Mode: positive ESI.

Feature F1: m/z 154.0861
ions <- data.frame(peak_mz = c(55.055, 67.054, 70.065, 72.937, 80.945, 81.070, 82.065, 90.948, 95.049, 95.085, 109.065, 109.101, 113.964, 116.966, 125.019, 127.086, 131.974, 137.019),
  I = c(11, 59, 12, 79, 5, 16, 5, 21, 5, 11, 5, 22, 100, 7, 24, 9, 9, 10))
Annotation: Composition C8H12NO2+; not identified further. A better scan would help confirm this. Some main peaks are unassigned, so the spectrum may be mixed. Observed at 73 s.

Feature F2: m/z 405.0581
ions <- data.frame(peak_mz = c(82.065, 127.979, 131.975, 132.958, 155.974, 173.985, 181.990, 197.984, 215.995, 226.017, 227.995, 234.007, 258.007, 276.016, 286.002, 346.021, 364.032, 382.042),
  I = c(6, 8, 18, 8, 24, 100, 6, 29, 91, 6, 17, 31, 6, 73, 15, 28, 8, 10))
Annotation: Losses from the precursor: C5H7NO3 to 276.016. Small ions: 82.065 C5H8N+. No formula scored well. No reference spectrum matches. Observed at 96 s.

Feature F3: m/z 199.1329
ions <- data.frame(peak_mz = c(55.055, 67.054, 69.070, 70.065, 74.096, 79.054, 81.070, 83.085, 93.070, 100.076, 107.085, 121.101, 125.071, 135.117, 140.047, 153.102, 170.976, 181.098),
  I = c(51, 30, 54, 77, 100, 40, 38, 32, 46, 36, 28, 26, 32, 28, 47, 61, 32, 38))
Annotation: Losses from the precursor: CH2O2 + H2O to 135.117. Small ions: 153.102 C8H13N2O+, 135.117 C10H15+, 125.071 C6H9N2O+, 121.101 C9H13+, 107.085 C8H11+, 93.070 C7H9+, 83.085 C6H11+, 81.070 C6H9+, 79.054 C6H7+, 74.096 C4H12N+, 69.070 C5H9+, 67.054 C5H7+, 55.055 C4H7+. No formula scored well. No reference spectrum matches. Observed at 112 s.

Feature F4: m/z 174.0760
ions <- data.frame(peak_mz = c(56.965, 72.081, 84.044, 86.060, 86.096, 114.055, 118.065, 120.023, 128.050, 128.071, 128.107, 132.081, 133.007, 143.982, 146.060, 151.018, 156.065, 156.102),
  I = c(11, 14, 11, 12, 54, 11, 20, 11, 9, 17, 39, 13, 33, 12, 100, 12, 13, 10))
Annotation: Tentative composition C7H12NO4+. The call may need more than this one scan. Observed at 113 s.

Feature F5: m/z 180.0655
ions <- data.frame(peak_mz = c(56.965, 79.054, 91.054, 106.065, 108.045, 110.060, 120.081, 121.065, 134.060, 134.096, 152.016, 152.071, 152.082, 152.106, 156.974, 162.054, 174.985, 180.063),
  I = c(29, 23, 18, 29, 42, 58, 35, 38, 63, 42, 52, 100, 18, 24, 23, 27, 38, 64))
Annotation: Losses from the precursor: H2O to 162.054, CO to 152.071, CH2O2 to 134.060, C2H2O3 to 106.065. Tentative formulas, best first: C9H10NO3+, score 0.91. If right, neutral C9H9NO3, [M+H]+. Assuming C9H10NO3+: main product ions: 162.054 C9H8NO2+, 152.071 C8H10NO2+, 134.060 C8H8NO+, 121.065 C8H9O+, 110.060 C6H8NO+, 108.045 C6H6NO+, 106.065 C7H8N+, 91.054 C7H7+, 79.054 C6H7+. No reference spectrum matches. Observed at 119 s.

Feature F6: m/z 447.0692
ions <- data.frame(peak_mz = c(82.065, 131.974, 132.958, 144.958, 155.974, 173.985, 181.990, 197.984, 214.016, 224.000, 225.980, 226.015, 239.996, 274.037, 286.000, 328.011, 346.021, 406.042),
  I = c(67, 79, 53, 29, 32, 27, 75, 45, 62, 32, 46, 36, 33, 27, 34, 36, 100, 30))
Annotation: Small ions: 82.065 C5H8N+. No formula scored well. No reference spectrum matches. Observed at 124 s.

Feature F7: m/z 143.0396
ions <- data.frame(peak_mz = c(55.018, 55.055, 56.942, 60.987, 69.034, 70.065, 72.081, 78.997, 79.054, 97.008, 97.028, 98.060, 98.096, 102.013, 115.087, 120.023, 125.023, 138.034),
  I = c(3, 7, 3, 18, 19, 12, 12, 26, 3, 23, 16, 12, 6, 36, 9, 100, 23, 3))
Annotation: Small ions: 98.060 C5H8NO+, 70.065 C4H8N+, 69.034 C4H5O+. No formula scored well. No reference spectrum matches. Observed at 128 s.

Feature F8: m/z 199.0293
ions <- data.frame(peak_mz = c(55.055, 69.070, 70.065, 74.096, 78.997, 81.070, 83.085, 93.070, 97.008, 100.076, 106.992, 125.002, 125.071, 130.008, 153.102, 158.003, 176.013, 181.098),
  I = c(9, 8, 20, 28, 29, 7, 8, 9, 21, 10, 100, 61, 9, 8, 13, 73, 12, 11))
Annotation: Small ions: 55.055 C4H7+. No formula scored well. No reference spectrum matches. Observed at 130 s.

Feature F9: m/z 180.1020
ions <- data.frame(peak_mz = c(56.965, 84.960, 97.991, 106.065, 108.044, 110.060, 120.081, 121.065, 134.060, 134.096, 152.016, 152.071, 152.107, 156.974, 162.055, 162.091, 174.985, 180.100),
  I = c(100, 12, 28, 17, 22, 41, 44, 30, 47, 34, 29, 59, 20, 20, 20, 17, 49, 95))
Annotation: Losses from the precursor: C2H4 to 152.071, CH2O2 to 134.096, C2H6O to 134.060, C2H4O2 to 120.081. Small ions: 162.091 C10H12NO+, 152.107 C9H14NO+, 152.071 C8H10NO2+, 134.096 C9H12N+, 121.065 C8H9O+, 120.081 C8H10N+, 110.060 C6H8NO+, 108.044 C6H6NO+, 106.065 C7H8N+. Possible markers: 120.081 (phenylalanine immonium). No formula scored well. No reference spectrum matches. Observed at 131 s.

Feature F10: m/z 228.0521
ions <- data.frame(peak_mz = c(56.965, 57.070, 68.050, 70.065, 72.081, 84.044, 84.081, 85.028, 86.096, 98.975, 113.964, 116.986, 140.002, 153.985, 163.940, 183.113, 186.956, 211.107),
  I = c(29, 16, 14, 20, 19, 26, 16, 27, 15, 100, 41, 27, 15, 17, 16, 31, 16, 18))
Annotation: Small ions: 86.096 C5H12N+, 85.028 C4H5O2+, 84.081 C5H10N+, 84.044 C4H6NO+, 72.081 C4H10N+, 70.065 C4H8N+, 68.050 C4H6N+, 57.070 C4H9+. Possible markers: 84.081 (lysine or pipecolate immonium), 84.044 (glutamate or glutamine fragment), 70.065 (proline immonium). No formula scored well. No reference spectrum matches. Observed at 134 s.

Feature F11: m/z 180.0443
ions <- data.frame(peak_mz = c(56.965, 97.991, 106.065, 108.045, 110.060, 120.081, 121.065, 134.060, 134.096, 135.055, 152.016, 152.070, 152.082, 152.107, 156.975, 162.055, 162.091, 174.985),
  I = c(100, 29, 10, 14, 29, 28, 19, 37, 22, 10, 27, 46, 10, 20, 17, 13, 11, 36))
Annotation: Likely calcium adduct ion: CaC6H10N3O+. Confidence 0.53. Observed at 134 s.

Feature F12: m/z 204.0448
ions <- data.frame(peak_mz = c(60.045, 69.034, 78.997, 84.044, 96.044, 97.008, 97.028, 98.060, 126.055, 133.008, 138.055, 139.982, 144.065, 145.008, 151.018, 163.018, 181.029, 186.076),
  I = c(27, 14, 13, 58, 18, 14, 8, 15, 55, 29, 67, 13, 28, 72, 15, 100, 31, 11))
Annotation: Composition C14H6NO+; not identified further. May be an in-source fragment. Observed at 134 s.

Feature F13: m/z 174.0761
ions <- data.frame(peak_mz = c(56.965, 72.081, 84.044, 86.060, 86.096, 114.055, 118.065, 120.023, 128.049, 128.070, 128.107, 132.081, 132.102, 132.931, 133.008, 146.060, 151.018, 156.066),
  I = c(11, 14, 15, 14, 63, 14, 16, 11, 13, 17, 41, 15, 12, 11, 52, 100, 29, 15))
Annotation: Tentative composition C7H12NO4+. Some main peaks are unassigned, so the spectrum may be mixed. Observed at 136 s.

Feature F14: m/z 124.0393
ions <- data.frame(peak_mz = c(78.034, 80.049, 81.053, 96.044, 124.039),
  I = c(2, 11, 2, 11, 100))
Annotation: [M+H]+ of C6H5NO2; best candidate, uncertain: nicotinic acid, O=C(O)c1cccnc1. Likely class: Pyridines and derivatives. Confidence 0.65. Observed at 141 s.
Possible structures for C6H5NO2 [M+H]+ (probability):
- nicotinic acid, O=C(O)c1cccnc1: 0.65
- Isonicotinic acid, O=C(O)c1ccncc1: 0.18
- something else: 0.17
Peak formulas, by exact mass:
- m/z 78.034 C5H4N+ loss of CH2O2
- m/z 80.049 C5H6N+ loss of CO2
- m/z 96.044 C5H6NO+ loss of CO
- m/z 124.039 precursor

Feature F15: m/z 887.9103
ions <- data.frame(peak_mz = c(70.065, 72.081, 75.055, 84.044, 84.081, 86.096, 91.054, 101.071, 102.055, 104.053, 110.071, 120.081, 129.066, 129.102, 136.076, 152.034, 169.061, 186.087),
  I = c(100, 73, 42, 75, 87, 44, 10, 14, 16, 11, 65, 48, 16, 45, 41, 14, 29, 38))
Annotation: Small ions: 169.061 C7H9N2O3+, 136.076 C8H10NO+, 129.102 C6H13N2O+, 129.066 C5H9N2O2+, 120.081 C8H10N+, 110.071 C5H8N3+, 102.055 C4H8NO2+, 101.071 C4H9N2O+, 91.054 C7H7+, 86.096 C5H12N+, 84.081 C5H10N+, 84.044 C4H6NO+, 75.055 C2H7N2O+, 72.081 C4H10N+, 70.065 C4H8N+. Possible markers: 136.076 (tyrosine immonium), 120.081 (phenylalanine immonium), 110.071 (histidine immonium). No formula scored well. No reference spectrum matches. Observed at 142 s.

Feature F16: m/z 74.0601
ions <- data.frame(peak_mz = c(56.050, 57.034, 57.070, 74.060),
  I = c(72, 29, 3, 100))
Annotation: [M+H]+ of C3H7NO; best candidate, uncertain: Aminoacetone, CC(=O)CN. Confidence 0.52. Observed at 145 s.
Possible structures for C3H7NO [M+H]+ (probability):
- Aminoacetone, CC(=O)CN: 0.52
- something else: 0.48
Peak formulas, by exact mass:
- m/z 56.050 C3H6N+ loss of H2O
- m/z 57.034 C3H5O+ loss of NH3
- m/z 74.060 precursor

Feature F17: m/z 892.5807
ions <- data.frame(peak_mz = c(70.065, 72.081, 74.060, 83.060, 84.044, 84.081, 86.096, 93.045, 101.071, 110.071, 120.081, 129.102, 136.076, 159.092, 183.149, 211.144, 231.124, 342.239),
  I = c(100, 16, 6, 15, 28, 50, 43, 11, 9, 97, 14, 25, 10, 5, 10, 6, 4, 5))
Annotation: Small ions: 159.092 C10H11N2+, 136.076 C8H10NO+, 129.102 C6H13N2O+, 120.081 C8H10N+, 110.071 C5H8N3+, 101.071 C4H9N2O+, 93.045 C5H5N2+, 86.096 C5H12N+, 84.081 C5H10N+, 84.044 C4H6NO+, 83.060 C4H7N2+, 74.060 C3H8NO+, 72.081 C4H10N+, 70.065 C4H8N+. Possible markers: 110.071 (histidine immonium), 86.096 (leucine or isoleucine immonium), 84.081 (lysine or pipecolate immonium). No formula scored well. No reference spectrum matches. Observed at 146 s.

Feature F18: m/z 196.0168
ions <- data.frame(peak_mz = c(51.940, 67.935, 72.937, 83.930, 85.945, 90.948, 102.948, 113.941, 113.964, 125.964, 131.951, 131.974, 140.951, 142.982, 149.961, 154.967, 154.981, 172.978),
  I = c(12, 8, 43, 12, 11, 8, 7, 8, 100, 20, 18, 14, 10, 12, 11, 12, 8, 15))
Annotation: Likely inorganic or metal-containing ion. Confidence 0.80. Observed at 147 s.

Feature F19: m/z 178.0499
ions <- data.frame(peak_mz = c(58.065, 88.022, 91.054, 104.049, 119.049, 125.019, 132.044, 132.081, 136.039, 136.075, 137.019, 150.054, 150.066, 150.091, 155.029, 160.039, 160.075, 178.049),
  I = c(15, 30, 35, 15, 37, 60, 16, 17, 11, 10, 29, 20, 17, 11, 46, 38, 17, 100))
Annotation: Tentative composition C9H8NO3+. Observed at 148 s.

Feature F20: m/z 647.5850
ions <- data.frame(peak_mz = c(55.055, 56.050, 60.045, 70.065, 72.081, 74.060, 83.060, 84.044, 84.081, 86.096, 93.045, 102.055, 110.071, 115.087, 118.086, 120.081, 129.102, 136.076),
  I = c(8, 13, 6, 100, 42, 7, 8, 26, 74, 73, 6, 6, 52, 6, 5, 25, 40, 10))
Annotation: Small ions: 136.076 C8H10NO+, 129.102 C6H13N2O+, 120.081 C8H10N+, 118.086 C5H12NO2+, 115.087 C5H11N2O+, 110.071 C5H8N3+, 102.055 C4H8NO2+, 93.045 C5H5N2+, 86.096 C5H12N+, 84.081 C5H10N+, 84.044 C4H6NO+, 83.060 C4H7N2+, 74.060 C3H8NO+, 72.081 C4H10N+, 70.065 C4H8N+, 60.045 C2H6NO+, 56.050 C3H6N+, 55.055 C4H7+. Possible markers: 120.081 (phenylalanine immonium), 110.071 (histidine immonium), 86.096 (leucine or isoleucine immonium). No formula scored well. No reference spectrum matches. Observed at 150 s.

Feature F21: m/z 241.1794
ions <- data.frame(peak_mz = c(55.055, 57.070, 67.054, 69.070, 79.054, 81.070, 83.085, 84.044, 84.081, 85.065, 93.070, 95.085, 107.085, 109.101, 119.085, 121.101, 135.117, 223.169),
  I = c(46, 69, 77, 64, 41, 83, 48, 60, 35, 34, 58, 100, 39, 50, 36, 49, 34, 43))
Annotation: Losses from the precursor: H2O to 223.169. Small ions: 135.117 C10H15+, 121.101 C9H13+, 109.101 C8H13+, 107.085 C8H11+, 95.085 C7H11+, 93.070 C7H9+, 85.065 C5H9O+, 83.085 C6H11+, 81.070 C6H9+, 79.054 C6H7+, 69.070 C5H9+, 67.054 C5H7+, 57.070 C4H9+, 55.055 C4H7+. No formula scored well. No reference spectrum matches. Observed at 168 s.

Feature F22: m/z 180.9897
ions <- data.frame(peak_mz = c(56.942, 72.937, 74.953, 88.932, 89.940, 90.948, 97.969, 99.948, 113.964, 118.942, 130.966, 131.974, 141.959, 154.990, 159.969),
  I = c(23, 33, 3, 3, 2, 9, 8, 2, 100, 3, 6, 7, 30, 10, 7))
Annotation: Likely inorganic or metal-containing ion. Confidence 0.80. Observed at 174 s.

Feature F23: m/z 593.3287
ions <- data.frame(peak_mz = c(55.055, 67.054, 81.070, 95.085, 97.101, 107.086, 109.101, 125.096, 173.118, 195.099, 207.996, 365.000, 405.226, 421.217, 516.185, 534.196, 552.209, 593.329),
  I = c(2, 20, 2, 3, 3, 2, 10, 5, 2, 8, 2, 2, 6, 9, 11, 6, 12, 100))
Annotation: Tentative composition C30H50NaO10+. Confidence 0.54. Observed at 177 s.
Peak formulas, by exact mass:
- m/z 55.055 C4H7+
- m/z 67.054 C5H7+
- m/z 81.070 C6H9+
- m/z 95.085 C7H11+
- m/z 97.101 C7H13+
- m/z 107.086 C8H11+
- m/z 109.101 C8H13+
- m/z 125.096 C8H13O+
- m/z 173.118 C9H17O3+
- m/z 195.099 C9H16NaO3+
- m/z 405.226 C23H33O6+
- m/z 593.329 precursor

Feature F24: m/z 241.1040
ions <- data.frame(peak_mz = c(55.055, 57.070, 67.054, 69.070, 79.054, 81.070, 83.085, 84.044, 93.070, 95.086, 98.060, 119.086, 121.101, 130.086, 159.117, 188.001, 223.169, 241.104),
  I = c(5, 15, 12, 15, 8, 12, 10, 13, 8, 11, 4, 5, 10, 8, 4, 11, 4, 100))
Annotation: Small ions: 98.060 C5H8NO+, 95.086 C7H11+, 84.044 C4H6NO+, 83.085 C6H11+, 81.070 C6H9+, 79.054 C6H7+, 69.070 C5H9+, 67.054 C5H7+, 57.070 C4H9+, 55.055 C4H7+. Possible markers: 84.044 (glutamate or glutamine fragment). No formula scored well. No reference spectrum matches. Observed at 185 s.

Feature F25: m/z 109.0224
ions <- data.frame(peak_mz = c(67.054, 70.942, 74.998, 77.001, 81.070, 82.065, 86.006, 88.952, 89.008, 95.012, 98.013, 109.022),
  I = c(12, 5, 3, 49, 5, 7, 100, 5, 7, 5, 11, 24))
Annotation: No formula scored well. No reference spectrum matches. Observed at 187 s.

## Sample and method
Instrument: Q Exactive
Study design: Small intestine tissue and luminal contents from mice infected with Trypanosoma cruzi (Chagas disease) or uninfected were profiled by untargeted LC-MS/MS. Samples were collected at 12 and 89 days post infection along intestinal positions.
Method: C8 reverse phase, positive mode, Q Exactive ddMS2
Run type: blank
Dataset: Mice GIMap Small-Intestine Positive
Repository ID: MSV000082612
